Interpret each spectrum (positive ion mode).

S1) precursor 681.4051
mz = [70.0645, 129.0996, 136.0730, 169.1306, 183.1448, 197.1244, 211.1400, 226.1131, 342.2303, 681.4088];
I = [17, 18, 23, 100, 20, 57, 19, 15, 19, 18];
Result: No formula scored well. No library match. Elutes at 4.3 min.

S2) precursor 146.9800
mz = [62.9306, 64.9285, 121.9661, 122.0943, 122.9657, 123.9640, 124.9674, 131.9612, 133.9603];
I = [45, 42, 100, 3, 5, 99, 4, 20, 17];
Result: Reads as inorganic or metal-containing ion. (p = 0.80). Elutes at 12.2 min.

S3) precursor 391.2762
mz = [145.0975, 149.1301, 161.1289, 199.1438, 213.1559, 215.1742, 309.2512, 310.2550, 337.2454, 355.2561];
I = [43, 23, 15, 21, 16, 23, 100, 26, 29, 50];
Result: Low-mass fragments fit 145.0975 C6H13N2O2+. No formula scored well. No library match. Elutes at 5.7 min.

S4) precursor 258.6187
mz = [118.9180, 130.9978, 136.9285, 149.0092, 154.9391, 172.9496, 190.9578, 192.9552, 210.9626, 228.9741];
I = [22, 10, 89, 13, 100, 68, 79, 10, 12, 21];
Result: Reads as inorganic or metal-containing ion. (p = 0.80). Elutes at 6.1 min.

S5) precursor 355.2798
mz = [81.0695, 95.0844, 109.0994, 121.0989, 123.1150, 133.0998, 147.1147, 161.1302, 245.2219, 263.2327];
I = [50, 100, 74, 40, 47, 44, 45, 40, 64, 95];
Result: Low-mass fragments fit 81.0695 C6H9+. No formula scored well. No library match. Elutes at 7.5 min.

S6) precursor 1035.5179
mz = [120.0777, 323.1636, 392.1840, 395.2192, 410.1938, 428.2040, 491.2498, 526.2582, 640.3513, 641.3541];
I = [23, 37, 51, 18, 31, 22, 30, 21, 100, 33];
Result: Best ion formula, uncertain: C55H71N8O12+. This ion alone may not settle the call. (p = 0.77). Elutes at 4.6 min.
Peak formulas, by exact mass: 323.1636: C21H23O3+; 392.1840: C22H24N4O3+•; 395.2192: C21H27N6O2+; 410.1938: C20H24N7O3+; 428.2040: C20H26N7O4+

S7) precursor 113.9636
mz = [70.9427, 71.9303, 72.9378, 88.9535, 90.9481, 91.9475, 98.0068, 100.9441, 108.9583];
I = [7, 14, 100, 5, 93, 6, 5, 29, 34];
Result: Reads as inorganic or metal-containing ion. (p = 0.80). Elutes at 12.3 min.

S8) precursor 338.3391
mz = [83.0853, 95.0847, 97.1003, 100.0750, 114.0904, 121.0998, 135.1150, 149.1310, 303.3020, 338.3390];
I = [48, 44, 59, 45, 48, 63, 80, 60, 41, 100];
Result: Mass differences fit H2O + NH3 to 303.3020. Low-mass fragments fit 83.0853 C6H11+. No formula scored well. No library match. Elutes at 9.2 min.

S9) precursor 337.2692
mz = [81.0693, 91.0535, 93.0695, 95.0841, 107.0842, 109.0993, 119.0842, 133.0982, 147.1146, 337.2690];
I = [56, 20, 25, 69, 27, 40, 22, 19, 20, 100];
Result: Low-mass fragments fit 93.0695 C7H9+, 81.0693 C6H9+. No formula scored well. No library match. Elutes at 7.5 min.

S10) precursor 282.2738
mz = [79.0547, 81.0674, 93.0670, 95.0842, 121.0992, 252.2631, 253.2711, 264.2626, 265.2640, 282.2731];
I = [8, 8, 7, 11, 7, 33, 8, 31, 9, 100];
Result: Mass differences fit H2O to 264.2626, CH2O to 252.2631. No formula scored well. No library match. Elutes at 6.2 min.

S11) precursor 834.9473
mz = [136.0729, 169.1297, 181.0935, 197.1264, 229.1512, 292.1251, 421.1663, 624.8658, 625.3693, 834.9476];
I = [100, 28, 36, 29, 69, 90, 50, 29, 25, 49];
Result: No formula scored well. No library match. Elutes at 4.1 min.

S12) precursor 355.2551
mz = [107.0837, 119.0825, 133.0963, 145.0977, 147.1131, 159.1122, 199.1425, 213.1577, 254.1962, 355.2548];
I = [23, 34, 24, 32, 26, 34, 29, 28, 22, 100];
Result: Low-mass fragments fit 159.1122 C7H15N2O2+, 147.1131 C6H15N2O2+. No formula scored well. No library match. Elutes at 5.2 min.

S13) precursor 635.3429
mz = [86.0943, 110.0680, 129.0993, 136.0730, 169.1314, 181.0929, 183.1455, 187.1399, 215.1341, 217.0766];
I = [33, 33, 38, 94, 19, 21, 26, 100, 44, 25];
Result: No formula scored well. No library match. Elutes at 4.4 min.

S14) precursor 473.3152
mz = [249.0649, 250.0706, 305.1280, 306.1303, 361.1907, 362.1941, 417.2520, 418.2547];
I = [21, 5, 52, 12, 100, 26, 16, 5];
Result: Mass differences fit C4H8 to 417.2520. Tentative formulas, best first: C31H41N2O2+ (score 0.12, explains 66%). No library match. Elutes at 9.3 min.

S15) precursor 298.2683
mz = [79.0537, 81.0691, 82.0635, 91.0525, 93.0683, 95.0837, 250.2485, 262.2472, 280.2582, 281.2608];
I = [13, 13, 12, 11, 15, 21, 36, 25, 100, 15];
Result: Mass differences fit H2O to 280.2582, 2 H2O to 262.2472. Low-mass fragments fit 79.0537 C6H7+. No formula scored well. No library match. Elutes at 5.9 min.

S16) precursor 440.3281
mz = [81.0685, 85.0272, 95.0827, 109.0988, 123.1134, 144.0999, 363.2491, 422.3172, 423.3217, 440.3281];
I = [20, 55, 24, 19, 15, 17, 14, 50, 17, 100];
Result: Mass differences fit H2O to 422.3172. No formula scored well. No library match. Elutes at 5.5 min.

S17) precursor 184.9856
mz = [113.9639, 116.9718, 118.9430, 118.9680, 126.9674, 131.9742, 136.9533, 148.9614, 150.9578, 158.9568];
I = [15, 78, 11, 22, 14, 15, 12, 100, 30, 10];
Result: Reads as inorganic or metal-containing ion. (p = 0.80). Elutes at 12.2 min.

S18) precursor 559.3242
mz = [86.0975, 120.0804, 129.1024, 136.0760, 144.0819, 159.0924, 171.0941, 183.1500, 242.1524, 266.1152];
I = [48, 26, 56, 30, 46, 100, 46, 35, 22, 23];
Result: Best ion formula, uncertain: C28H43N6O6+. This ion alone may not settle the call. (p = 0.65). Elutes at 3.8 min.
Peak formulas, by exact mass: 136.0760: C8H10NO+; 159.0924: C10H11N2+; 183.1500: C10H19N2O+; 242.1524: C14H18N4+•

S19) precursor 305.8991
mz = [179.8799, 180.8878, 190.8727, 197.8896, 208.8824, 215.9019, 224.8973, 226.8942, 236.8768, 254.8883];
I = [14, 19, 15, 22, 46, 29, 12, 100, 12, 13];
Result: Reads as inorganic or metal-containing ion. (p = 0.80). Elutes at 12.3 min.

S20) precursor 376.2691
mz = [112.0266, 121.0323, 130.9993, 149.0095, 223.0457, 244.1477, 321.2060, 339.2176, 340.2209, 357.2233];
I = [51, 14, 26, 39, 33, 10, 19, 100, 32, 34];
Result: No formula scored well. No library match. Elutes at 8.0 min.

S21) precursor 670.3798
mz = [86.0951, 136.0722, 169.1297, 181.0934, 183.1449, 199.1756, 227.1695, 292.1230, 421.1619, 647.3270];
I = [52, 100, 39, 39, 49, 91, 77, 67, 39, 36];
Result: Best ion formula, uncertain: C34H56NO12+. This spectrum alone may not be enough to confirm it. Elutes at 4.5 min.

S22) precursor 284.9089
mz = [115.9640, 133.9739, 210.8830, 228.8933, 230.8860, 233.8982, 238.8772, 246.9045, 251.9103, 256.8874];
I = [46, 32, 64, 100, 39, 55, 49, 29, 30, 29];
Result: Reads as inorganic or metal-containing ion. (p = 0.80). Elutes at 10.6 min.

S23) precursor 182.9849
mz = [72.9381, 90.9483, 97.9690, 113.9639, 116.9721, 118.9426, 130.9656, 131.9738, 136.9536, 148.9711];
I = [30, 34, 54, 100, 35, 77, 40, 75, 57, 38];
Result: Reads as inorganic or metal-containing ion. (p = 0.80). Elutes at 12.3 min.

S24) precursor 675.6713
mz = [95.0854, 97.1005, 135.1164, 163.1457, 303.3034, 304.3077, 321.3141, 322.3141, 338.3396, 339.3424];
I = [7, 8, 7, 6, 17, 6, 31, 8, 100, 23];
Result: The ion at 338.3396 would be the monomer if this is a proton-bound dimer. Low-mass fragments fit 135.1164 C10H15+, 95.0854 C7H11+. No formula scored well. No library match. Elutes at 9.2 min.

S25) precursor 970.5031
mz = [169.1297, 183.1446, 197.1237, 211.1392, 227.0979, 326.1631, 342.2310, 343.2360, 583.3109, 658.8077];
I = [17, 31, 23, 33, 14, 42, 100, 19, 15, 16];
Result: Best ion formula, uncertain: C45H68N11O13+. This spectrum alone may not be enough to confirm it. Elutes at 4.8 min.

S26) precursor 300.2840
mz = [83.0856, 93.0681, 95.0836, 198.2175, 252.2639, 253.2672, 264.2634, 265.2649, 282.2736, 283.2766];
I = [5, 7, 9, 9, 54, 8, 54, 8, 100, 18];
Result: Mass differences fit H2O to 282.2736, 2 H2O to 264.2634. No formula scored well. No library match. Elutes at 6.2 min.

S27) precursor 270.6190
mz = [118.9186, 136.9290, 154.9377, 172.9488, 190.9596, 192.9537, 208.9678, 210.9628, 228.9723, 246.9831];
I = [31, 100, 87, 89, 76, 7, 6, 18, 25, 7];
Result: Reads as inorganic or metal-containing ion. (p = 0.80). Elutes at 6.2 min.

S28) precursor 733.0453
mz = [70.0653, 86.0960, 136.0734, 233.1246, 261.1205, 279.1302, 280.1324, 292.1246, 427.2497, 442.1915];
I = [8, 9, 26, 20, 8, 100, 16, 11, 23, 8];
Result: Low-mass fragments fit 86.0960 C5H12N+, 70.0653 C4H8N+. No formula scored well. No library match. Elutes at 4.0 min.

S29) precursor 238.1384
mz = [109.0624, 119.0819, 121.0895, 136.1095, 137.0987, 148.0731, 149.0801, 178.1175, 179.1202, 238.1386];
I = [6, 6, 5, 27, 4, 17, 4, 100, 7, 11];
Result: Mass differences fit C2H4O2 to 178.1175. Low-mass fragments fit 119.0819 C4H11N2O2+. No formula scored well. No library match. Elutes at 5.0 min.

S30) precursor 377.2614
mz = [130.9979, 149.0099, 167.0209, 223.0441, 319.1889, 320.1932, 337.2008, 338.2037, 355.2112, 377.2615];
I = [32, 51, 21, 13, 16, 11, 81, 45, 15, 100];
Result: No formula scored well. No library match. Elutes at 7.5 min.

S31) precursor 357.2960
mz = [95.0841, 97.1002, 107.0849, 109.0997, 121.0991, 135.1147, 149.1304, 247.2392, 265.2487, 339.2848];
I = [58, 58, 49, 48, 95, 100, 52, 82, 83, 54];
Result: Mass differences fit H2O to 339.2848. No formula scored well. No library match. Elutes at 8.0 min.

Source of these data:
Sample origin: Mus musculus
Acquired on: impact
Method: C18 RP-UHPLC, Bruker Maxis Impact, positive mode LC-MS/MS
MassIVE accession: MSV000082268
